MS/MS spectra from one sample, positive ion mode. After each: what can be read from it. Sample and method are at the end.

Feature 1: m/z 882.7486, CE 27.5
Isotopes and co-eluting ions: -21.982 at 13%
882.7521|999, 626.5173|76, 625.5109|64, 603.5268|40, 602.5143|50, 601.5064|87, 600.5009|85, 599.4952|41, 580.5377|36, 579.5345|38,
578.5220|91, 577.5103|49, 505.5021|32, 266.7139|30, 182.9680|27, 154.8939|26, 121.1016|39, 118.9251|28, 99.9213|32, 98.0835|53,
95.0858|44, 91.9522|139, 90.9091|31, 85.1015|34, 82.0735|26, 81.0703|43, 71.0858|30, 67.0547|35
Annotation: Ion formula probably C54H101NNaO6+. Another ion of the same compound would help confirm this. Estimated probability 0.83. Elutes at 1253 s.
Annotated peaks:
  882.7521: precursor
  626.5173: C38H69NNaO4+
  625.5109: C38H68NNaO4+•
  603.5268: C38H69NO4+•
  599.4952: C36H66NNaO4+•
  505.5021: C34H65O2+
  121.1016: C9H13+
  95.0858: C7H11+
  85.1015: C6H13+
  81.0703: C6H9+
  71.0858: C5H11+
  67.0547: C5H7+

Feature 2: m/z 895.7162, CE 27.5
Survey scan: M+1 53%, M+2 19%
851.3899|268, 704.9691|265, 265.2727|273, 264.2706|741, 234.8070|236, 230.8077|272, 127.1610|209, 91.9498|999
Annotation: The ion is C55H100KO6+. Another ion of the same compound would help confirm this. Some main peaks are unassigned, so the spectrum may be mixed. Elutes at 1253 s.

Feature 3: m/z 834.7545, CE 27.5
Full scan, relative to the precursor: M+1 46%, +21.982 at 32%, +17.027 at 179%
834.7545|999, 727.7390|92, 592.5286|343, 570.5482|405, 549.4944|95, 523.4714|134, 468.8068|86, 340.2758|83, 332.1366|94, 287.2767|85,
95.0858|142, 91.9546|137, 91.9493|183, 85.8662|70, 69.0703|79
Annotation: Ion formula probably C52H100NO6+. Estimated probability 0.76. Elutes at 1253 s.
Annotated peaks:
  834.7545: precursor
  727.7390: C50H95O2+
  592.5286: C37H70NO4+
  570.5482: C35H72NO4+
  523.4714: C33H63O4+
  340.2758: C24H36O+•
  95.0858: C7H11+
  69.0703: C5H9+

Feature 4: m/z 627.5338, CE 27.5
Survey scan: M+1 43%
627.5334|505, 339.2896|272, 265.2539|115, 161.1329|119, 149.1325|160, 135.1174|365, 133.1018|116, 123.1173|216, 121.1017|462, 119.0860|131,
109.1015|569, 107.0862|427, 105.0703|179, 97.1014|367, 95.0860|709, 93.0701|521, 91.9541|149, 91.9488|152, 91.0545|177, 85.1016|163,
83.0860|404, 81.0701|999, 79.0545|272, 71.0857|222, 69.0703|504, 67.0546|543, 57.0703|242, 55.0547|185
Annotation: C41H71O4+; most likely C41H72O5 as [M+H-H2O]+. No structure assigned. Likely class: Glycerolipids. Estimated probability 0.86. Elutes at 1253 s.
Annotated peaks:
  627.5334: precursor
  339.2896: C21H39O3+
  265.2539: C18H33O+
  161.1329: C12H17+
  149.1325: C11H17+
  135.1174: C10H15+
  133.1018: C10H13+
  123.1173: C9H15+
  121.1017: C9H13+
  119.0860: C9H11+
  109.1015: C8H13+
  107.0862: C8H11+
  105.0703: C8H9+
  97.1014: C7H13+
  95.0860: C7H11+
  93.0701: C7H9+
  91.0545: C7H7+
  85.1016: C6H13+
  83.0860: C6H11+
  81.0701: C6H9+
  79.0545: C6H7+
  71.0857: C5H11+
  69.0703: C5H9+
  67.0546: C5H7+
  57.0703: C4H9+
  55.0547: C4H7+

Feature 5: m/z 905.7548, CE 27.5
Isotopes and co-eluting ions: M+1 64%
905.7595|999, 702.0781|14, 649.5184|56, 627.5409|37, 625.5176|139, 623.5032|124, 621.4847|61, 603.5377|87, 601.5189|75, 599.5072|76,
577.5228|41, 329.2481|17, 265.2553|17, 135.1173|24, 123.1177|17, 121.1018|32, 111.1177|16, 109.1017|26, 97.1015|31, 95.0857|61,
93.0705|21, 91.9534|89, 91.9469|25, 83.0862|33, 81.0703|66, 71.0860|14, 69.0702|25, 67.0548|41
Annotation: Ion formula probably C57H102NaO6+. Elutes at 1254 s.
Annotated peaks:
  905.7595: precursor
  649.5184: C41H70NaO4+
  627.5409: C41H71O4+
  621.4847: C39H66NaO4+
  265.2553: C18H33O+
  135.1173: C10H15+
  123.1177: C9H15+
  121.1018: C9H13+
  111.1177: C8H15+
  109.1017: C8H13+
  97.1015: C7H13+
  95.0857: C7H11+
  93.0705: C7H9+
  83.0862: C6H11+
  81.0703: C6H9+
  71.0860: C5H11+
  69.0702: C5H9+
  67.0548: C5H7+

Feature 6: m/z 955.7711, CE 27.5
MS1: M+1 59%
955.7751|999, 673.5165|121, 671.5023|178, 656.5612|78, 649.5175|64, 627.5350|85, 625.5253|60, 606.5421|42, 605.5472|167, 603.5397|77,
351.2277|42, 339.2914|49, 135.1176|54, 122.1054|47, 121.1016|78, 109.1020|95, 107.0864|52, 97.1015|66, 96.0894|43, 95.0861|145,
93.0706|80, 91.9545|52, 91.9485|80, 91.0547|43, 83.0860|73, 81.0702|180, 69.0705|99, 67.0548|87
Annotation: Ion formula probably C61H104NaO6+. Elutes at 1255 s.
Annotated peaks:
  955.7751: precursor
  671.5023: C43H68NaO4+
  625.5253: C41H69O4+
  606.5421: C42H70O2+•
  605.5472: C37H74NaO4+
  603.5397: C39H71O4+
  339.2914: C21H39O3+
  135.1176: C10H15+
  121.1016: C9H13+
  109.1020: C8H13+
  107.0864: C8H11+
  97.1015: C7H13+
  95.0861: C7H11+
  93.0706: C7H9+
  91.0547: C7H7+
  83.0860: C6H11+
  81.0702: C6H9+
  69.0705: C5H9+
  67.0548: C5H7+

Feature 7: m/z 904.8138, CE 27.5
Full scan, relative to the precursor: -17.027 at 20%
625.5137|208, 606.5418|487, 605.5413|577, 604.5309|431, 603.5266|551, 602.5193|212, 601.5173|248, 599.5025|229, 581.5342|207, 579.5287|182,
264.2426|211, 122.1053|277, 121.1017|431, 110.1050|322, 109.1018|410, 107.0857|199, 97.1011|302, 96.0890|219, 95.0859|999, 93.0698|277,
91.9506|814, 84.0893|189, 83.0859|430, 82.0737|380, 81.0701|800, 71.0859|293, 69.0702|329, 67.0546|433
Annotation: No annotation. Elutes at 1255 s.

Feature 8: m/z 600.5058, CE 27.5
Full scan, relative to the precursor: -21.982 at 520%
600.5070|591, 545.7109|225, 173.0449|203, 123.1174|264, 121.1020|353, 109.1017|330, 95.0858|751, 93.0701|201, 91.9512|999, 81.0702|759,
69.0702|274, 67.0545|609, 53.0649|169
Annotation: No confident match or formula. Elutes at 1255 s.

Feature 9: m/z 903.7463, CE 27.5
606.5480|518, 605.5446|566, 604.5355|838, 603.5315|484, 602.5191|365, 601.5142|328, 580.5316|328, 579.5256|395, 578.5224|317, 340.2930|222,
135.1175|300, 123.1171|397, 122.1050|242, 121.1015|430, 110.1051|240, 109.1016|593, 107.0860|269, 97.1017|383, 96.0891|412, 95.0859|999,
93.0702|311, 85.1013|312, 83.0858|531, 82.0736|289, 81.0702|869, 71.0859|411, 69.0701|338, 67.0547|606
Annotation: Ion formula probably C57H100NaO6+. The spectrum may be mixed. Elutes at 1256 s.
Annotated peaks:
  603.5315: C37H72NaO4+
  601.5142: C37H70NaO4+
  135.1175: C10H15+
  123.1171: C9H15+
  121.1015: C9H13+
  109.1016: C8H13+
  107.0860: C8H11+
  97.1017: C7H13+
  95.0859: C7H11+
  93.0702: C7H9+
  85.1013: C6H13+
  83.0858: C6H11+
  81.0702: C6H9+
  71.0859: C5H11+
  69.0701: C5H9+
  67.0547: C5H7+

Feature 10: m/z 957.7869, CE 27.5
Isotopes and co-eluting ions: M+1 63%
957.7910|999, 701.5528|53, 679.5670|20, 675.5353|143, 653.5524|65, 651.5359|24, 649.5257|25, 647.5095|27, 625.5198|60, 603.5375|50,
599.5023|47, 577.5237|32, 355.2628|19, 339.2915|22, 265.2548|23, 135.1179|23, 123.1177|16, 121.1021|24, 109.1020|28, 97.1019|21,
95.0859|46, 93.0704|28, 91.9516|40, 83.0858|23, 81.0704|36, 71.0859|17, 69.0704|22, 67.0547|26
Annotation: Ion formula probably C61H106NaO6+. Elutes at 1257 s.
Annotated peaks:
  957.7910: precursor
  701.5528: C45H74NaO4+
  649.5257: C43H69O4+
  647.5095: C43H67O4+
  577.5237: C37H69O4+
  339.2915: C21H39O3+
  265.2548: C18H33O+
  135.1179: C10H15+
  123.1177: C9H15+
  121.1021: C9H13+
  109.1020: C8H13+
  97.1019: C7H13+
  95.0859: C7H11+
  93.0704: C7H9+
  83.0858: C6H11+
  81.0704: C6H9+
  71.0859: C5H11+
  69.0704: C5H9+
  67.0547: C5H7+

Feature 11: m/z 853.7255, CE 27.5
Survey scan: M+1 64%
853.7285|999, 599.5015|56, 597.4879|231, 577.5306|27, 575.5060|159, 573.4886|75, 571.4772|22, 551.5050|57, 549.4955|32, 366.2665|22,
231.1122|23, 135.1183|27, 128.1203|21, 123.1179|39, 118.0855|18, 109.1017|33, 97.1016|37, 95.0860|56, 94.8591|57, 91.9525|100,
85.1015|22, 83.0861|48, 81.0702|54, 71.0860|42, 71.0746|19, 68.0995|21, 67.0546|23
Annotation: Ion formula probably C53H98NaO6+. Elutes at 1258 s.
Annotated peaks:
  853.7285: precursor
  597.4879: C37H66NaO4+
  577.5306: C39H70NaO+
  571.4772: C37H63O4+
  135.1183: C10H15+
  123.1179: C9H15+
  109.1017: C8H13+
  97.1016: C7H13+
  95.0860: C7H11+
  85.1015: C6H13+
  83.0861: C6H11+
  81.0702: C6H9+
  71.0860: C5H11+
  67.0546: C5H7+

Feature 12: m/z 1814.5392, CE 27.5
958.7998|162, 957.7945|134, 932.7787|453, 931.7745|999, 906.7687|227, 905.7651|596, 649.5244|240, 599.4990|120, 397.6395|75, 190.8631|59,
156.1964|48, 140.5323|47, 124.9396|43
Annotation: Ion formula probably C118H205O12+. Another ion of the same compound would help confirm this. Some main peaks are unassigned, so the spectrum may be mixed. Elutes at 1258 s.

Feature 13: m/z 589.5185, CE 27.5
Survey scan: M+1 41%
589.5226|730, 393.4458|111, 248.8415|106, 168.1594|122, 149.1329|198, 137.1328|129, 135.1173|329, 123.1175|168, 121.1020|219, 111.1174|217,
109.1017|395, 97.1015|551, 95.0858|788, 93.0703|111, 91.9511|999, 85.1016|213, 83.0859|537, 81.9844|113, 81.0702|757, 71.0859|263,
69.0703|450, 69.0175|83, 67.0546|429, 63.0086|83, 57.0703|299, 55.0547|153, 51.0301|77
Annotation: The ion is C38H69O4+. Likely class: Glycerolipids. Estimated probability 0.99. Elutes at 1258 s.
Annotated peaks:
  589.5226: precursor
  393.4458: C28H57+
  149.1329: C11H17+
  137.1328: C10H17+
  135.1173: C10H15+
  123.1175: C9H15+
  121.1020: C9H13+
  111.1174: C8H15+
  109.1017: C8H13+
  97.1015: C7H13+
  95.0858: C7H11+
  93.0703: C7H9+
  85.1016: C6H13+
  83.0859: C6H11+
  81.0702: C6H9+
  71.0859: C5H11+
  69.0703: C5H9+
  67.0546: C5H7+
  63.0086: CH3O3+
  57.0703: C4H9+
  55.0547: C4H7+

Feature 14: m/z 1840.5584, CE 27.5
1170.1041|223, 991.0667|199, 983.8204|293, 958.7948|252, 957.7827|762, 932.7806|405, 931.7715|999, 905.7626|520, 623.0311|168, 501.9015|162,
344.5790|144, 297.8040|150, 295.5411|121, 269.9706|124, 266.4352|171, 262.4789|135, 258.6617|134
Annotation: Ion formula probably C118H208NaO12+. Another ion of the same compound would help confirm this. Some main peaks are unassigned, so the spectrum may be mixed. Elutes at 1258 s.

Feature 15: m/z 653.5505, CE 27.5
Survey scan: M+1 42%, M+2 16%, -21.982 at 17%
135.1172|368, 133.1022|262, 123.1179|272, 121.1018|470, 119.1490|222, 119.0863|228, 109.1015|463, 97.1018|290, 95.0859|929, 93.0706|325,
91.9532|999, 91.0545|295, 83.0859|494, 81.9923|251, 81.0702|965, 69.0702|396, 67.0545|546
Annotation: Unassigned. Elutes at 1258 s.

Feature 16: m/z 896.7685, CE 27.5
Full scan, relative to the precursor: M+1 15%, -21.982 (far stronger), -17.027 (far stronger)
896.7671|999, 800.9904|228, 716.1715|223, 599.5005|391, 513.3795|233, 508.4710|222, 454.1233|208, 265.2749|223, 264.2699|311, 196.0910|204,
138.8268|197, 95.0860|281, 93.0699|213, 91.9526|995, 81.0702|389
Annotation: Ion formula probably C57H102NO6+. Elutes at 1258 s.

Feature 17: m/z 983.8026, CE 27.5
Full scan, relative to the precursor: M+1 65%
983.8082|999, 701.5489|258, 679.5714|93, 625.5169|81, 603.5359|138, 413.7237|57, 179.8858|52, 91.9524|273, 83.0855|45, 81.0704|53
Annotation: The ion is C63H108NaO6+. Estimated probability 0.92. Elutes at 1260 s.
Annotated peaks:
  983.8082: precursor
  679.5714: C45H75O4+
  83.0855: C6H11+
  81.0704: C6H9+

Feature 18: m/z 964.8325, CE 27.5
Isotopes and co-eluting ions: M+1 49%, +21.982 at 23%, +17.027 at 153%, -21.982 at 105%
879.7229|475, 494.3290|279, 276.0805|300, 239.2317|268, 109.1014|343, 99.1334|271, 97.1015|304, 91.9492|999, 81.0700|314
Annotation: Ion formula probably C62H110NO6+. Elutes at 1260 s.

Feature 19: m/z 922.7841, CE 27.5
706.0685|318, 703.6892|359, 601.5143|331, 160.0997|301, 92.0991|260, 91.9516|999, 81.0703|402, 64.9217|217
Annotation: Ion formula probably C59H104NO6+. Some main peaks are unassigned, so the spectrum may be mixed. The spectrum may be mixed. Elutes at 1260 s.

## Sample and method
Mass spectrometer: Thermo Q Exactive Orbitrap
This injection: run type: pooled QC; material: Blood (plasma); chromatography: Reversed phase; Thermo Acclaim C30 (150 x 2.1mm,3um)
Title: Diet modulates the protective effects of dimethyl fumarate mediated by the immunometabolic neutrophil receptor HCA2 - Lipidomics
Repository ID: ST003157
